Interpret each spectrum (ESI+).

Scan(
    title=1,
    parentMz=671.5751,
    peakList=[(135.1166, 2), (147.1162, 3), (161.1319, 4), (175.1485, 2), (243.2110, 3), (287.2741, 2), (303.2320, 10, "C20H31O2+"), (367.3366, 7, "C27H43+"), (369.3528, 100, "C27H45+"), (671.5777, 98, "C47H75O2+ (precursor)")]
)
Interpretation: Likely the lipid CE 20:5 (C47H74O2, [M+H]+). Confidence 0.75. Observed at 9.2 min.

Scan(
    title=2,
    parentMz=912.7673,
    peakList=[(88.1120, 2), (339.2893, 1), (575.5030, 2, "C37H67O4+"), (577.5195, 5, "C37H69O4+"), (599.5017, 3, "C39H67O4+"), (601.5186, 45, "C39H69O4+"), (603.5343, 30, "C39H71O4+"), (613.4824, 4, "C39H65O5+"), (615.4945, 2), (625.5224, 5, "C41H69O4+"), (877.7242, 2, "C57H97O6+ loss of H2O + NH3"), (895.7410, 17, "C57H99O7+ loss of NH3"), (912.7673, 100, "C57H102NO7+ (precursor)")]
)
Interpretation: Ion formula probably C57H102NO7+. Observed at 9.8 min.

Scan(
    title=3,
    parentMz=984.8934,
    peakList=[(88.1118, 3), (102.1277, 12), (369.3515, 1, "C27H45+"), (577.5178, 2, "C37H69O4+"), (579.5502, 1, "C41H71O+"), (589.5263, 1), (604.5521, 2, "C35H74NO6+"), (615.5156, 1), (850.8045, 2, "C57H104NO3+"), (883.7877, 3), (949.8173, 1), (967.8563, 1), (984.8824, 100, "C63H118NO6+ (precursor)")]
)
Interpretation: Ion formula probably C63H118NO6+. This scan alone may not settle the call. Confidence 0.78. Observed at 10.5 min.

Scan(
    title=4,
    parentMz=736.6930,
    peakList=[(88.0753, 6, "C4H10NO+"), (88.1129, 84, "C5H14N+"), (116.1442, 4, "C7H18N+"), (192.9777, 4), (701.6212, 20), (736.6969, 100, "C50H90NO2+ (precursor)")]
)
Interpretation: Ion formula probably C50H90NO2+. Confidence 0.76. Observed at 10.6 min.

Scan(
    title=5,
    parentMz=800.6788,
    peakList=[(161.1320, 1, "C12H17+"), (184.0708, 1), (392.2991, 1), (501.3878, 8, "C30H54NaO4+"), (518.4222, 1), (521.4512, 1), (527.4042, 11, "C32H56NaO4+"), (577.5170, 29), (599.4969, 1), (600.5005, 3), (782.5370, 1), (782.6890, 1), (798.1426, 1), (800.6792, 100, "C48H91NNaO6+ (precursor)")]
)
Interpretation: Ion formula probably C48H91NNaO6+. Another ion of the same compound would help confirm this. Confidence 0.68. Observed at 9.6 min.

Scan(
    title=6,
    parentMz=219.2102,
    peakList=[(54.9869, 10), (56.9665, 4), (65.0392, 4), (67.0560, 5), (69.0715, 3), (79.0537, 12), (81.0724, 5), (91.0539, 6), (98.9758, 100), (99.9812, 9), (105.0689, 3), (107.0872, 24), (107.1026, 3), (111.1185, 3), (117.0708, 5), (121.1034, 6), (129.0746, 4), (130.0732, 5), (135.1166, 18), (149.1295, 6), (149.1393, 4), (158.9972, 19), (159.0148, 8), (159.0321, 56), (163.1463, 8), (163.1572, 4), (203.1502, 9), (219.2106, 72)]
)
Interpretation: Small ions: 135.1166 C10H15+, 91.0539 C7H7+, 79.0537 C6H7+. Observed at 10.6 min.

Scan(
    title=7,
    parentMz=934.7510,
    peakList=[(59.0627, 5), (88.1117, 7), (339.2918, 6), (589.4852, 9), (599.5015, 9, "C39H67O4+"), (605.5443, 4), (607.5536, 6), (613.4615, 6), (613.4840, 5, "C39H65O5+"), (621.4982, 6), (623.5044, 100, "C41H67O4+"), (625.5234, 35), (633.5027, 9), (649.5305, 5), (651.5332, 5, "C43H71O4+"), (652.5405, 6), (749.4251, 6), (770.6270, 4, "C48H84NO6+"), (770.6508, 4), (874.5869, 5), (874.6463, 6), (874.7228, 8, "C57H96NO5+ loss of C2H4O2"), (875.6049, 5), (899.7554, 9), (899.8090, 6), (917.6485, 7), (917.7204, 54, "C59H97O7+ loss of NH3"), (917.7922, 9)]
)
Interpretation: Ion formula probably C59H100NO7+. This scan alone may not settle the call. Confidence 0.88. Observed at 9.6 min.

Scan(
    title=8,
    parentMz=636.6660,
    peakList=[(268.3003, 18, "C18H38N+"), (286.3076, 3), (368.3866, 6, "C24H50NO+"), (601.5143, 1), (618.6562, 25, "C42H84NO+ loss of H2O"), (619.6332, 2), (636.6655, 100, "C42H86NO2+ (precursor)")]
)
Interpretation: [M+H]+ of C42H85NO2; a weak lead is N-[(2S,3R)-3-hydroxyoctadecan-2-yl]tetracosanamide, CCCCCCCCCCCCCCCCCCCCCCCC(=O)NC(C)C(O)CCCCCCCCCCCCCCC or something close to it. Confidence 0.53. Observed at 9.3 min.
Candidates for C42H85NO2 [M+H]+, with the chance of each: N-[(2S,3R)-3-hydroxyoctadecan-2-yl]tetracosanamide, CCCCCCCCCCCCCCCCCCCCCCCC(=O)NC(C)C(O)CCCCCCCCCCCCCCC, p=53%; N-(1-hydroxyoctadecan-2-yl)tetracosanamide, CCCCCCCCCCCCCCCCCCCCCCCC(=O)NC(CO)CCCCCCCCCCCCCCCC, p=5%; other, p=42%

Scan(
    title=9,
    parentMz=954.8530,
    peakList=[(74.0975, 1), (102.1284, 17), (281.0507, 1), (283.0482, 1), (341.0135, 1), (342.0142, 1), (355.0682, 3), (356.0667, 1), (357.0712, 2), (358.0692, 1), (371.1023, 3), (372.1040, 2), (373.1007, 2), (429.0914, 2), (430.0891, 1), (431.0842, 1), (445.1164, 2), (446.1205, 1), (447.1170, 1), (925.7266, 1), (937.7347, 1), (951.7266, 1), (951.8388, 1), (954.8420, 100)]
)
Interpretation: Ion formula probably C61H112NO6+. This scan alone may not settle the call. Confidence 0.82. Observed at 10.0 min.

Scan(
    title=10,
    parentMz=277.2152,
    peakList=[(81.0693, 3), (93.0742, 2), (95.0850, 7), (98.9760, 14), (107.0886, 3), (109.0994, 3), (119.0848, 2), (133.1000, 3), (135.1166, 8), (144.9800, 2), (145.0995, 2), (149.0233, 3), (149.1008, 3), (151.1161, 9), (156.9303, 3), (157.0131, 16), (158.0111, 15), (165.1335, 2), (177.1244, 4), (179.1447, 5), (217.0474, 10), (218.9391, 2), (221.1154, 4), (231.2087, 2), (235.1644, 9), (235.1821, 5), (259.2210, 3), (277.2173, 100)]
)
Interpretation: Ion formula probably C18H29O2+. This scan alone may not settle the call. Observed at 9.4 min.

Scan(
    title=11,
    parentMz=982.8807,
    peakList=[(88.1129, 1), (102.1278, 18), (796.7570, 1, "C53H98NO3+"), (954.7472, 1), (954.7827, 1), (965.7645, 1), (982.8773, 100, "C63H116NO6+ (precursor)")]
)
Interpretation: Ion formula probably C63H116NO6+. This scan alone may not settle the call. Confidence 0.79. Observed at 10.3 min.

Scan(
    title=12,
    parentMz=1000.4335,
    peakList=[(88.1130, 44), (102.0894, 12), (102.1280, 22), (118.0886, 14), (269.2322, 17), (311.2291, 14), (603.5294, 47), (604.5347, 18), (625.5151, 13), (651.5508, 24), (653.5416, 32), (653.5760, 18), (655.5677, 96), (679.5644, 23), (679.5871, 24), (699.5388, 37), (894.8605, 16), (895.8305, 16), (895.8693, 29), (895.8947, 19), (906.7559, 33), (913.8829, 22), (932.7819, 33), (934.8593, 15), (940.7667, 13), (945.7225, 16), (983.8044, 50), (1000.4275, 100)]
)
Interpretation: Small ions: 102.1280 C6H16N+, 88.1130 C5H14N+. Observed at 10.5 min.

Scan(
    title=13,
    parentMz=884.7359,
    peakList=[(313.2730, 2), (549.4901, 5), (573.4880, 48, "C37H65O4+"), (575.5031, 100, "C37H67O4+"), (577.5225, 5), (597.4897, 2), (599.5054, 8, "C39H67O4+"), (600.5054, 7), (601.5214, 5, "C39H69O4+"), (602.5285, 3), (605.5585, 2), (606.5568, 3), (611.4641, 4, "C39H63O5+"), (613.4841, 2), (625.5177, 6, "C41H69O4+"), (849.7005, 4, "C55H93O6+ loss of H2O + NH3"), (866.7813, 3), (867.7100, 32, "C55H95O7+ loss of NH3")]
)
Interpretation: Ion formula probably C55H98NO7+. Observed at 9.6 min.

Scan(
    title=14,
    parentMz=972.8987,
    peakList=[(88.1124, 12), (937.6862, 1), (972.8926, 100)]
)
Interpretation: Ion formula probably C62H118NO6+. This scan alone may not settle the call. Confidence 0.73. Observed at 10.7 min.

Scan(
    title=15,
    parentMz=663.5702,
    peakList=[(147.1162, 3), (161.1321, 3), (179.1425, 2), (243.2107, 2), (277.2151, 15, "C18H29O2+"), (295.2260, 28, "C18H31O3+"), (369.3521, 100, "C27H45+"), (439.2006, 3), (495.2675, 12), (551.3270, 10), (607.3889, 13), (663.5723, 41, "C45H75O3+ (precursor)")]
)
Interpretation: C45H75O3+; most likely C45H74O3 as [M+H]+. No structure assigned. Confidence 0.98. Observed at 9.4 min.
Candidates for C45H74O3 [M+H]+, with the chance of each: CCCCCc1oc(CCCCCCC(=O)OC2CCC3(C)C(=CCC4C3CCC3(C)C(C(C)CCCC(C)C)CCC43)C2)c(C)c1C, p=14%; other, p=86%

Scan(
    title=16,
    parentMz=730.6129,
    peakList=[(147.1178, 3), (161.1313, 2), (327.2306, 3), (369.3513, 100, "C27H45+"), (695.5762, 20, "C49H75O2+ loss of H2O + NH3"), (730.6097, 33, "C49H80NO3+ (precursor)")]
)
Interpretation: Likely the lipid CE 22:6;O (C49H76O3, [M+NH4]+). Confidence 0.85. Observed at 9.1 min.

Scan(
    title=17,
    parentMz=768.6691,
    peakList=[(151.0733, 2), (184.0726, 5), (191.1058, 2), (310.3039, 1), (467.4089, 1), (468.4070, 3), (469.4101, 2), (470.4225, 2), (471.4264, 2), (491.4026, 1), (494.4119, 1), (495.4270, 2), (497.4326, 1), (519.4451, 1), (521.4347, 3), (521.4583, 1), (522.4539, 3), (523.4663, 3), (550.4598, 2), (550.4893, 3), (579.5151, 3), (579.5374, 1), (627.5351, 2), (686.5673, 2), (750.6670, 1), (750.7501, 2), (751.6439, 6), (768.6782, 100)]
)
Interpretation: Neutral losses: NH3 to 751.6439. Observed at 9.5 min.

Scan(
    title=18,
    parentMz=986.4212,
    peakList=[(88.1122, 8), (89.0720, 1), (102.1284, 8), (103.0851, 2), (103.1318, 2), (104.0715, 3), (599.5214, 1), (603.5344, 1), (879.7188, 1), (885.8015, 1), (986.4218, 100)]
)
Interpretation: Small ions: 104.0715 C4H10NO2+, 102.1284 C6H16N+, 89.0720 C3H9N2O+, 88.1122 C5H14N+. Observed at 10.5 min.

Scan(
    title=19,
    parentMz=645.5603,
    peakList=[(135.1173, 2), (147.1171, 3), (161.1347, 4), (175.1497, 2), (203.1791, 3), (243.2098, 4), (247.2415, 3), (277.2190, 10), (287.2735, 3), (367.3397, 11), (369.3498, 100, "C27H45+"), (627.6137, 2), (645.5637, 97, "C45H73O2+ (precursor)")]
)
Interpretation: Tentatively the lipid CE 18:4 (C45H72O2, [M+H]+). Confidence 0.60. Observed at 9.1 min.

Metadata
Method: reversed-phase LC-MS QTOF positive mode
Run type: pooled QC
Title: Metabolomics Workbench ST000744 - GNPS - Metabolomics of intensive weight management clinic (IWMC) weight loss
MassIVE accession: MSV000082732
